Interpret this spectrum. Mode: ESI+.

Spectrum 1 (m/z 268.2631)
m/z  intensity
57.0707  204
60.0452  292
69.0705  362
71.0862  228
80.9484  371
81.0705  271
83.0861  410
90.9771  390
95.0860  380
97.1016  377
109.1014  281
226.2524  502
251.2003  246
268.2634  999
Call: Fragments: 226.2524 C15H32N+, 97.1016 C7H13+, 95.0860 C7H11+, 83.0861 C6H11+, 69.0705 C5H9+, 60.0452 C2H6NO+. Tentative composition C17H34NO+. It comes off at 4.9 min.
Structure candidates for C17H33NO [M+H]+, most likely first: N-[(E)-pentadec-2-enyl]acetamide, CCCCCCCCCCCCC=CCNC(C)=O: 9%; 1-aminoheptadec-8-en-2-one, CCCCCCCCC=CCCCCCC(=O)CN: 7%; something else: 84%

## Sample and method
Source: Homo sapiens
Acquired on: Q Exactive
Material: blood plasma
Study: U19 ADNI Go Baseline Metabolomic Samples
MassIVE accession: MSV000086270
